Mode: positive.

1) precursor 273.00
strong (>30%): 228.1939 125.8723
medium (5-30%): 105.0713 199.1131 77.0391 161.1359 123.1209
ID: Reads as inorganic or metal-containing ion. A better scan would help confirm this. (p = 0.78). Retention time: 18.0 min.

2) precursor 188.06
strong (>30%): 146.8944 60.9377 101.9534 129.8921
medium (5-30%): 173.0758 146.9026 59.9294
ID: Reads as inorganic or metal-containing ion. (p = 0.80). Retention time: 18.0 min.

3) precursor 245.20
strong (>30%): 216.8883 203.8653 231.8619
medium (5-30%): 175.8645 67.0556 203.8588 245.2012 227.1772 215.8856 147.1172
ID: Reads as inorganic or metal-containing ion. A better scan would help confirm this. (p = 0.78). Retention time: 18.0 min.

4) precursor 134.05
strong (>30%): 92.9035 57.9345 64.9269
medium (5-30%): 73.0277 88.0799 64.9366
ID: Reads as inorganic or metal-containing ion. (p = 0.80). Retention time: 18.0 min.

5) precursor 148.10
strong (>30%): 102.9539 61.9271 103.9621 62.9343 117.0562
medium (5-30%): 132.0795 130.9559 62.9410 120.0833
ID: Reads as inorganic or metal-containing ion. A better scan would help confirm this. (p = 0.78). Retention time: 18.0 min.

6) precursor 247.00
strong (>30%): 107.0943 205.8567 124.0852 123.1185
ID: Reads as inorganic or metal-containing ion. A better scan would help confirm this. (p = 0.78). Retention time: 18.0 min.

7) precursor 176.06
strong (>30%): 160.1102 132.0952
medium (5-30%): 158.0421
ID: Reads as inorganic or metal-containing ion. A better scan would help confirm this. (p = 0.78). Retention time: 18.0 min.

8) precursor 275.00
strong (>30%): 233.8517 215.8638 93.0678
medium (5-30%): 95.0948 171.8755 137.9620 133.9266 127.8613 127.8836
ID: Reads as inorganic or metal-containing ion. A better scan would help confirm this. (p = 0.78). Retention time: 18.0 min.

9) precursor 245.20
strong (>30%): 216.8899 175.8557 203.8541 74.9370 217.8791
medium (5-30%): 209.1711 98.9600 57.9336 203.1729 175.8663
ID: Reads as inorganic or metal-containing ion. A better scan would help confirm this. (p = 0.78). Retention time: 18.0 min.

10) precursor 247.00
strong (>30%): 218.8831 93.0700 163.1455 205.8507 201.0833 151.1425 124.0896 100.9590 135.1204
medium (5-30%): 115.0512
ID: Reads as inorganic or metal-containing ion. A better scan would help confirm this. (p = 0.78). Retention time: 18.0 min.

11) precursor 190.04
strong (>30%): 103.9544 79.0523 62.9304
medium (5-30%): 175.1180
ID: Reads as inorganic or metal-containing ion. A better scan would help confirm this. (p = 0.78). Retention time: 18.0 min.

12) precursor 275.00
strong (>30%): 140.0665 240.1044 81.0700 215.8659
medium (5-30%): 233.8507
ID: Reads as inorganic or metal-containing ion. A better scan would help confirm this. (p = 0.78). Retention time: 18.0 min.

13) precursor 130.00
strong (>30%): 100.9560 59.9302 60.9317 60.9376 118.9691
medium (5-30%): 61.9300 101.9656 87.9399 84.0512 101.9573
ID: Reads as inorganic or metal-containing ion. (p = 0.80). Retention time: 18.0 min.

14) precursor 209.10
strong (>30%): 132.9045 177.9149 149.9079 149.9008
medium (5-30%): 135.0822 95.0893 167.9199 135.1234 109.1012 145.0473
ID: Reads as inorganic or metal-containing ion. (p = 0.80). Retention time: 18.0 min.

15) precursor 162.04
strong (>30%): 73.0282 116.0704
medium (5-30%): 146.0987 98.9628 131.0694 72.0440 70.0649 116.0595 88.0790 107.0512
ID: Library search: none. No formula scored well. Fragments with one fitting formula: 73.0282 C3H5O2+, 72.0440 C3H6NO+. Retention time: 18.0 min.

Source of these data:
Sample origin: Mus musculus
Mass spectrometer: ABI Sciex 5600 TripleTOF
Study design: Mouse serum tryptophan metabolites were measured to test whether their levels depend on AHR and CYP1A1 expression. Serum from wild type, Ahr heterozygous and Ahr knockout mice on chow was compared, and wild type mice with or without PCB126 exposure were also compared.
Material: serum
Treatment: none (chow diet)
Genotype: Ahr heterozygous (Ahr+/-)
This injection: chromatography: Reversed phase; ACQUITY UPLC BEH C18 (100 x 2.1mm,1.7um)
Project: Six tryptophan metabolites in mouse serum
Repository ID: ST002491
